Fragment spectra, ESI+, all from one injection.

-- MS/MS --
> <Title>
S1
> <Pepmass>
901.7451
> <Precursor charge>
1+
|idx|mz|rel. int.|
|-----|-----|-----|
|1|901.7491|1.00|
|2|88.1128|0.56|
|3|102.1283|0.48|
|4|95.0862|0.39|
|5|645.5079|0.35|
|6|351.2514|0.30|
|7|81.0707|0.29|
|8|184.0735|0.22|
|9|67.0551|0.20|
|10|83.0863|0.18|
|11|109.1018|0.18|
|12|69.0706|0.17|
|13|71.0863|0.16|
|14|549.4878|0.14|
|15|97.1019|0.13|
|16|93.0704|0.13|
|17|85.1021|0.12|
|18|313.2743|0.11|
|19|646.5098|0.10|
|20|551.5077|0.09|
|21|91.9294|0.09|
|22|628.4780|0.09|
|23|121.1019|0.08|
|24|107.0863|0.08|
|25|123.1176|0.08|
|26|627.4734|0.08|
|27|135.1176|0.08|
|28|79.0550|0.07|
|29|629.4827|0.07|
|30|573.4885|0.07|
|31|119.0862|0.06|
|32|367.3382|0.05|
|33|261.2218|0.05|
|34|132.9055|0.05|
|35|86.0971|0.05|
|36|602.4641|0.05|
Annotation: Low-mass fragments fit 102.1283 C6H16N+, 95.0862 C7H11+, 88.1128 C5H14N+. No confident formula. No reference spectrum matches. RT 901 s.

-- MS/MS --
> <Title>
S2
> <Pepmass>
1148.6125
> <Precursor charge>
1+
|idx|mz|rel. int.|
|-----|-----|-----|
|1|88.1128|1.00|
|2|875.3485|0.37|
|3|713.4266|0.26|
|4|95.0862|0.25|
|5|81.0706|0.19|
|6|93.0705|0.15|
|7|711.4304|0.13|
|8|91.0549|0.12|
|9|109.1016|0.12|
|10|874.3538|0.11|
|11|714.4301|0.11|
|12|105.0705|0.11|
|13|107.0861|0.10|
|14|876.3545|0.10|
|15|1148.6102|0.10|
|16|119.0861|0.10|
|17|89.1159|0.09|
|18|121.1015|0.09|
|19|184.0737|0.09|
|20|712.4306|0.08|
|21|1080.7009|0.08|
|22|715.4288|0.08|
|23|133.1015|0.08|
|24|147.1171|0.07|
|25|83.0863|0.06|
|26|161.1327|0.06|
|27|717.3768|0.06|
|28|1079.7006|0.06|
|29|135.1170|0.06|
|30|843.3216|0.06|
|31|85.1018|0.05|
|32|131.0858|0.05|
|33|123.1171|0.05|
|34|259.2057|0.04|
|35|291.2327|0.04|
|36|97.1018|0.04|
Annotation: Low-mass fragments fit 95.0862 C7H11+, 88.1128 C5H14N+, 81.0706 C6H9+. No confident formula. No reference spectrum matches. RT 902 s.

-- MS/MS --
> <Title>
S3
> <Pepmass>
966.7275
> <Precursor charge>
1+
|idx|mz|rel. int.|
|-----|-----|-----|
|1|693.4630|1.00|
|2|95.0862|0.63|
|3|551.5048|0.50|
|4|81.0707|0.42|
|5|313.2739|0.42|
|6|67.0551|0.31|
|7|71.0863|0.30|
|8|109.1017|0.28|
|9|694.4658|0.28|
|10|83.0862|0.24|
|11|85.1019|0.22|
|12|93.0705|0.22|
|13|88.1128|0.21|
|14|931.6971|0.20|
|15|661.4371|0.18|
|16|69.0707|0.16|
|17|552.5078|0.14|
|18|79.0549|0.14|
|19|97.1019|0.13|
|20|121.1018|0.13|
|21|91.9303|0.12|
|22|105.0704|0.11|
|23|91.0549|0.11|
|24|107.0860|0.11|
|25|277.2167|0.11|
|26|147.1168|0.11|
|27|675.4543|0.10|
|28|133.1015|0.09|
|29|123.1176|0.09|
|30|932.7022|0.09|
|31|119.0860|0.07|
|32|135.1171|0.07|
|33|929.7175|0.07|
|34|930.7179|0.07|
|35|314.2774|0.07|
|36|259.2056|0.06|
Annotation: Neutral losses: H2O + NH3 to 931.6971. Low-mass fragments fit 95.0862 C7H11+, 81.0707 C6H9+, 67.0551 C5H7+. No confident formula. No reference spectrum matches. RT 902 s.

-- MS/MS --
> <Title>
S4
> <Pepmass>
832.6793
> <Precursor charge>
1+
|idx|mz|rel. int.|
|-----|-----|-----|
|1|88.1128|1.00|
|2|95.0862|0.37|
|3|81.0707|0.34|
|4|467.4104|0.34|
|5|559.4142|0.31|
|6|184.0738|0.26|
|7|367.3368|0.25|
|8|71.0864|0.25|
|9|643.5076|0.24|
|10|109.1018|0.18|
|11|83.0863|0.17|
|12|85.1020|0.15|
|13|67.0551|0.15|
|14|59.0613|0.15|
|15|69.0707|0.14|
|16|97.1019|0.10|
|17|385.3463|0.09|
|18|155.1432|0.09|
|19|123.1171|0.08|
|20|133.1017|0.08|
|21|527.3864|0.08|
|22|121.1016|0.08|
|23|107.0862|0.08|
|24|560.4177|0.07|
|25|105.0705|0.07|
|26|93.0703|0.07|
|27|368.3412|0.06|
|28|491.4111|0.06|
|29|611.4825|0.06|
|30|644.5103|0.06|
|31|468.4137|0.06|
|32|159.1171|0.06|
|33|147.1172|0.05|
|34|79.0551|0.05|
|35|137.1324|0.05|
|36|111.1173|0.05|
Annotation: Low-mass fragments fit 95.0862 C7H11+, 88.1128 C5H14N+, 81.0707 C6H9+. No confident formula. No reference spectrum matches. RT 904 s.

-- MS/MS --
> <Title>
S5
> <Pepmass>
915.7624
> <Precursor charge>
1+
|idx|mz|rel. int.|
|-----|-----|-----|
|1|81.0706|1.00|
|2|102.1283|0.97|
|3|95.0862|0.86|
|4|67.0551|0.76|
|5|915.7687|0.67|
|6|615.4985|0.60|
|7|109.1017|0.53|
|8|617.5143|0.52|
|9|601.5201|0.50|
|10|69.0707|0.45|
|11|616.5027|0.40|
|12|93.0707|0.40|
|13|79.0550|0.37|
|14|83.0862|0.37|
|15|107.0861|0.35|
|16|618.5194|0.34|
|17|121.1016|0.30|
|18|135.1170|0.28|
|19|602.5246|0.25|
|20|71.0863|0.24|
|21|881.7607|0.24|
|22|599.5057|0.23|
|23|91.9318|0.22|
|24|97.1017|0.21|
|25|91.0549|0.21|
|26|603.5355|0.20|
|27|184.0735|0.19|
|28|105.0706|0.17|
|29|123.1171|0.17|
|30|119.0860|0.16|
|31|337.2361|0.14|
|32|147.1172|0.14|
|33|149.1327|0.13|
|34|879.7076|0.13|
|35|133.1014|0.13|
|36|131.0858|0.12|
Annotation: Low-mass fragments fit 102.1283 C6H16N+, 95.0862 C7H11+, 81.0706 C6H9+. No confident formula. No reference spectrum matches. RT 904 s.

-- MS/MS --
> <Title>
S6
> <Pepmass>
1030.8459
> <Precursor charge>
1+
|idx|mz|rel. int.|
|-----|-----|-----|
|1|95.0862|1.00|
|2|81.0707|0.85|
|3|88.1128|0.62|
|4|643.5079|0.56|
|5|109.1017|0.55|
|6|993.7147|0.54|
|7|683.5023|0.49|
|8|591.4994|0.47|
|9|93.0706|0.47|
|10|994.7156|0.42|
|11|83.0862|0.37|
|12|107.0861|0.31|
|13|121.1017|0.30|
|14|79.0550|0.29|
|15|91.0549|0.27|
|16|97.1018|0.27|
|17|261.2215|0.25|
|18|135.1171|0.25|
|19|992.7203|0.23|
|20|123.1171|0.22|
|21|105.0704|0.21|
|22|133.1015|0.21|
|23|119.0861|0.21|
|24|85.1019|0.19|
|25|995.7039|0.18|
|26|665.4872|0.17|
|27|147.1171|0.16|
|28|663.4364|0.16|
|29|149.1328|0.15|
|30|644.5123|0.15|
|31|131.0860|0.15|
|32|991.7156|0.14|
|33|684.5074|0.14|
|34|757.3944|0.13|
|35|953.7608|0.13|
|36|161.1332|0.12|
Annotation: Low-mass fragments fit 95.0862 C7H11+, 88.1128 C5H14N+, 81.0707 C6H9+. No confident formula. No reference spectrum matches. RT 905 s.

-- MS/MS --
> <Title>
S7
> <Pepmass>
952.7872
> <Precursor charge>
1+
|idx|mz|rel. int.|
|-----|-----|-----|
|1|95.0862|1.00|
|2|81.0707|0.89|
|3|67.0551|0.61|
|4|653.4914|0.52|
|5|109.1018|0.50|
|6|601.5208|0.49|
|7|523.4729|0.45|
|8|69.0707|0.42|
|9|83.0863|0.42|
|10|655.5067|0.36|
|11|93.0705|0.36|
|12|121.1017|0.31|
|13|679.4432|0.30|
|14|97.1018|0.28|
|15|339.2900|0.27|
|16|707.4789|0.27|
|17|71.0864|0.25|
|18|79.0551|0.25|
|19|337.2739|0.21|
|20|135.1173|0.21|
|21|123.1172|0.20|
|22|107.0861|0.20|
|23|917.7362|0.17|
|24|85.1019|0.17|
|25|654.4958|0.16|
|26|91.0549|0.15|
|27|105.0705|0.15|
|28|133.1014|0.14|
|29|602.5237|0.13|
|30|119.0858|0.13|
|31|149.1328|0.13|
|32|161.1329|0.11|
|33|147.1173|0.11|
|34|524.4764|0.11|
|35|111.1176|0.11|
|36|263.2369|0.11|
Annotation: Low-mass fragments fit 95.0862 C7H11+, 81.0707 C6H9+, 67.0551 C5H7+. No confident formula. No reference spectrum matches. RT 908 s.

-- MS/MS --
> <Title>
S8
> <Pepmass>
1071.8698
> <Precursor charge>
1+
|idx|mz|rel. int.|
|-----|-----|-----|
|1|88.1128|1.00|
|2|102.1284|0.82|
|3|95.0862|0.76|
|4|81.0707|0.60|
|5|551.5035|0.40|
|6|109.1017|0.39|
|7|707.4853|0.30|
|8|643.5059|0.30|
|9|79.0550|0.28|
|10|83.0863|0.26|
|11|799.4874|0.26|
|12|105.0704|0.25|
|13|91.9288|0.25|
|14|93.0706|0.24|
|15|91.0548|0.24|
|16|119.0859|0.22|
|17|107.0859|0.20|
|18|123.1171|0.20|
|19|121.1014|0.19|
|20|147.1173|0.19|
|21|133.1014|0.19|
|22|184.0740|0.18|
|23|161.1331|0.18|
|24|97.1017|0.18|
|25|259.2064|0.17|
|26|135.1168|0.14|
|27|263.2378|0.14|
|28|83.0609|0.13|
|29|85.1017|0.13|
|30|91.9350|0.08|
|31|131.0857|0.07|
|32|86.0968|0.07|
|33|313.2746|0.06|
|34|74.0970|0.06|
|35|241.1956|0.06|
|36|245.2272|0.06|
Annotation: Low-mass fragments fit 102.1284 C6H16N+, 95.0862 C7H11+, 88.1128 C5H14N+. No confident formula. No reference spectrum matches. RT 912 s.

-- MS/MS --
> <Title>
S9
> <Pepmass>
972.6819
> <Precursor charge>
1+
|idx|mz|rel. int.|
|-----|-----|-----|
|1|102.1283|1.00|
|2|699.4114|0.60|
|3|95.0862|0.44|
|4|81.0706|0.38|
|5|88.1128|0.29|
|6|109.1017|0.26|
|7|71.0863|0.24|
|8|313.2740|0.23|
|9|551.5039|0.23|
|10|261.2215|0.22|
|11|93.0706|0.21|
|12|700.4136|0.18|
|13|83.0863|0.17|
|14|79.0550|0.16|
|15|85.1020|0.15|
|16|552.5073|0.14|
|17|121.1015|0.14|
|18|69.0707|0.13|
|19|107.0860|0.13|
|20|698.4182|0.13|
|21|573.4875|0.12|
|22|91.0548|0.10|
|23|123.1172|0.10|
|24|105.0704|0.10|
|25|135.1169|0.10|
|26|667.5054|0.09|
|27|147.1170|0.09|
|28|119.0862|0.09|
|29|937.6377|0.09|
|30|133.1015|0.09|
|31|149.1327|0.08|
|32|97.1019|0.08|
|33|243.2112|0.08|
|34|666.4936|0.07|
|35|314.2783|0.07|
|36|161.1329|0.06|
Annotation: Low-mass fragments fit 102.1283 C6H16N+, 95.0862 C7H11+, 81.0706 C6H9+. No confident formula. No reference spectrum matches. RT 914 s.

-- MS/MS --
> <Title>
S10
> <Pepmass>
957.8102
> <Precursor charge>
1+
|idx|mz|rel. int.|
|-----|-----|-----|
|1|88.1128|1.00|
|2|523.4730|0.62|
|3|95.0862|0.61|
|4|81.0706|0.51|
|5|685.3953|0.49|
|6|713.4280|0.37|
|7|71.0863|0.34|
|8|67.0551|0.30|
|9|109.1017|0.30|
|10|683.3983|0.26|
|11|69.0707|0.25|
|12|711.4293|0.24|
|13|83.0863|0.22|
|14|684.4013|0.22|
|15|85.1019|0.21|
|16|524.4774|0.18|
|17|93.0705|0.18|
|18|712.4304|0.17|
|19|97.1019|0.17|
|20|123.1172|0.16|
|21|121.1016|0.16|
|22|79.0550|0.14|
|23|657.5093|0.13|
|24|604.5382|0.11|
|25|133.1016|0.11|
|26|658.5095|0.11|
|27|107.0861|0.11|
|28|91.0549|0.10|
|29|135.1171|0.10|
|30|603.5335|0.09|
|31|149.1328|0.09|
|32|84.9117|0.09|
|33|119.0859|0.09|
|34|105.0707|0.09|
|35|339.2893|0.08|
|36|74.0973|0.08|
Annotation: Low-mass fragments fit 95.0862 C7H11+, 88.1128 C5H14N+, 81.0706 C6H9+. No confident formula. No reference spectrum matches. RT 930 s.

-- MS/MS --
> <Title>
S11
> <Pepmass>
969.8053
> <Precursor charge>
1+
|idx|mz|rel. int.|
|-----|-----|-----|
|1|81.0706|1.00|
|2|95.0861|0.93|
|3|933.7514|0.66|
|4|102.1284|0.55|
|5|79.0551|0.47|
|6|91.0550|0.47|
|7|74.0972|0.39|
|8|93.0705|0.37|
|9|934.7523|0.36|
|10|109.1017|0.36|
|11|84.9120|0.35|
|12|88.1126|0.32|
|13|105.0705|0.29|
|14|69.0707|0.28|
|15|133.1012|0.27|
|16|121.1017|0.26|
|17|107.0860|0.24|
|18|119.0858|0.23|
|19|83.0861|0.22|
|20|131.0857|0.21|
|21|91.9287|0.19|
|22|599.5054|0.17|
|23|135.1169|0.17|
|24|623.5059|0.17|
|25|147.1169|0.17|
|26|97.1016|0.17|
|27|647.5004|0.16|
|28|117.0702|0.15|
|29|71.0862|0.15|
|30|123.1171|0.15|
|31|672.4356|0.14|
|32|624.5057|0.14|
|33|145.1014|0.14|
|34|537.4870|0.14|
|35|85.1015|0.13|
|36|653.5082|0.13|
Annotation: Low-mass fragments fit 102.1284 C6H16N+, 95.0861 C7H11+, 81.0706 C6H9+. No confident formula. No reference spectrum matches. RT 930 s.

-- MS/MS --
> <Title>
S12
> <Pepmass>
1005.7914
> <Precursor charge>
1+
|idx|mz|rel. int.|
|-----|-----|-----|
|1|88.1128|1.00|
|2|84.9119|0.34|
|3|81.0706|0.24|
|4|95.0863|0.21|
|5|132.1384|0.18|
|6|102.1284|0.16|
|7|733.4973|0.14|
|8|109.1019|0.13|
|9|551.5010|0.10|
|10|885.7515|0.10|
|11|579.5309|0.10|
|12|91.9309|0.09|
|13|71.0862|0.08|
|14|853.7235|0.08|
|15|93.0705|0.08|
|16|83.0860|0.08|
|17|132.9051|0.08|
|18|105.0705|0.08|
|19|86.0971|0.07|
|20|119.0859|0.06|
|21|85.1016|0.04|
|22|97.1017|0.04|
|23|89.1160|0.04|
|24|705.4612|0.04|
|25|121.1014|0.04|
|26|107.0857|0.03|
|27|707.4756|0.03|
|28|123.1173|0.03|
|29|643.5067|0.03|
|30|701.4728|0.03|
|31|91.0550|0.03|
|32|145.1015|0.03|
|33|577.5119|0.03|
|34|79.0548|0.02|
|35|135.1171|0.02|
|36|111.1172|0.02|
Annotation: Low-mass fragments fit 95.0863 C7H11+, 88.1128 C5H14N+, 81.0706 C6H9+. No confident formula. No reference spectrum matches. RT 931 s.

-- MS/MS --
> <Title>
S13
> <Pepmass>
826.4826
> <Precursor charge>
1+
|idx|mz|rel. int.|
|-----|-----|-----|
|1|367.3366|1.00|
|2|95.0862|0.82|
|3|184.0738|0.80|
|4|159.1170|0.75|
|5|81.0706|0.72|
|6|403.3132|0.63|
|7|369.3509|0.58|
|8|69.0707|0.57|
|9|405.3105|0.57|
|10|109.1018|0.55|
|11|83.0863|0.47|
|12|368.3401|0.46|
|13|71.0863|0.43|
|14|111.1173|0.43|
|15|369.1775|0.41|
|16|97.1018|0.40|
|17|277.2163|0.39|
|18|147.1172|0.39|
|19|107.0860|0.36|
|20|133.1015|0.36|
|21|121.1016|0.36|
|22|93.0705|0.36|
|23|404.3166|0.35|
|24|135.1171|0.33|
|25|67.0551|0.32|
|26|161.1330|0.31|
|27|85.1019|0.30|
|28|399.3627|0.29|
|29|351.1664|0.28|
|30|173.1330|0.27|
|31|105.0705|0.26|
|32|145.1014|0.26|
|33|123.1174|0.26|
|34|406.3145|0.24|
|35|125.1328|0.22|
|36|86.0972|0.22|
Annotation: Low-mass fragments fit 95.0862 C7H11+, 81.0706 C6H9+, 69.0707 C5H9+. No confident formula. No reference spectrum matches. RT 942 s.

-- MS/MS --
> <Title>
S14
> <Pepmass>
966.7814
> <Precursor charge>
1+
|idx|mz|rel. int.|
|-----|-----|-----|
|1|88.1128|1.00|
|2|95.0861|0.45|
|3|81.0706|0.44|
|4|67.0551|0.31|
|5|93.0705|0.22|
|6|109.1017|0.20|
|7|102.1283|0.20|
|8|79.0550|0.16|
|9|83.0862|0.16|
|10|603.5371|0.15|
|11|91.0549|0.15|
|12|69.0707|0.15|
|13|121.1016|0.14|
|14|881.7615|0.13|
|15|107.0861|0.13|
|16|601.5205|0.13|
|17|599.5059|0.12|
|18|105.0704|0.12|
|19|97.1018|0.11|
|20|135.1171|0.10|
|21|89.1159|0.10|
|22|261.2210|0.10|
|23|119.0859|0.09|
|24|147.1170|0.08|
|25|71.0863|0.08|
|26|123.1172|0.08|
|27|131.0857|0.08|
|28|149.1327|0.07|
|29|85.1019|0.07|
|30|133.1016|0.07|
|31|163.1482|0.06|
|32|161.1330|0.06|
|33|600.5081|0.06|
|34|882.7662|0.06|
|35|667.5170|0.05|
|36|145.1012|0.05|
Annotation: Low-mass fragments fit 95.0861 C7H11+, 88.1128 C5H14N+, 81.0706 C6H9+. No confident formula. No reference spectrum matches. RT 945 s.

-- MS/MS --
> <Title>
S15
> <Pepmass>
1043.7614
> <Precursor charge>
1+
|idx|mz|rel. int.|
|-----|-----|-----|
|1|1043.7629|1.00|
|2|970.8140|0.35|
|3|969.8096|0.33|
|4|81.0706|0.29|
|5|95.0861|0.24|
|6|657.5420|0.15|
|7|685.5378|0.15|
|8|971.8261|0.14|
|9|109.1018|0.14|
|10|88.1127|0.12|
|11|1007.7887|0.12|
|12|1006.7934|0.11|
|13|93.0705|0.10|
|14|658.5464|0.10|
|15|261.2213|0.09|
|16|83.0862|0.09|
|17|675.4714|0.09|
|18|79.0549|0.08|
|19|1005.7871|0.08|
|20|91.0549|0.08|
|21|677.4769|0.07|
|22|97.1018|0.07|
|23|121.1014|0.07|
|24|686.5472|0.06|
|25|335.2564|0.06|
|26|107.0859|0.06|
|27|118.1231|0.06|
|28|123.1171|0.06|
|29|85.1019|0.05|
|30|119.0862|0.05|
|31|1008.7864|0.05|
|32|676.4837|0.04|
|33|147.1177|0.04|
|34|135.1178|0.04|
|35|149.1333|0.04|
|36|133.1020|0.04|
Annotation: Neutral losses: HCl to 1007.7887. Low-mass fragments fit 109.1018 C8H13+, 95.0861 C7H11+, 81.0706 C6H9+. No confident formula. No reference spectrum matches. RT 952 s.

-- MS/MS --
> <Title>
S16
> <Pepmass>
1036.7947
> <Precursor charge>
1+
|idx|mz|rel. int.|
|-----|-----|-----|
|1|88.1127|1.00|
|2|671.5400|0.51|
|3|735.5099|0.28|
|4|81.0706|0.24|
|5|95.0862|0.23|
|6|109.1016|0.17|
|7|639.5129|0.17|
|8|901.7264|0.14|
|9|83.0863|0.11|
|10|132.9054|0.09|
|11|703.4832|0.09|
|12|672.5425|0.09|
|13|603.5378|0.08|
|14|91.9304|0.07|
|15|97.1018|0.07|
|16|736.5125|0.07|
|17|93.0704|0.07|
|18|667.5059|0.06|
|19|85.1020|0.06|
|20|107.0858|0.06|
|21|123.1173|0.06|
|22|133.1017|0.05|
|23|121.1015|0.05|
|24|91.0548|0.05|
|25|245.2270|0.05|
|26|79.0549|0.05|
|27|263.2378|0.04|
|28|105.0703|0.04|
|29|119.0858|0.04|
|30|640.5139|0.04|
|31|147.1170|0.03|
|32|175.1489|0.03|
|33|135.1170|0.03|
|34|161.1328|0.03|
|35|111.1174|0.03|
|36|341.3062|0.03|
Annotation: Low-mass fragments fit 95.0862 C7H11+, 88.1127 C5H14N+, 81.0706 C6H9+. No confident formula. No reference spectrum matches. RT 956 s.

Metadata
Organism or sample type: Homo sapiens
MS platform: Q-Exactive
Preparation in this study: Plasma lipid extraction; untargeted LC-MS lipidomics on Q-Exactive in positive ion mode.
Method: positive mode LC-MS, Q-Exactive
Material: plasma
Clinical group: early-stage lung cancer
Title: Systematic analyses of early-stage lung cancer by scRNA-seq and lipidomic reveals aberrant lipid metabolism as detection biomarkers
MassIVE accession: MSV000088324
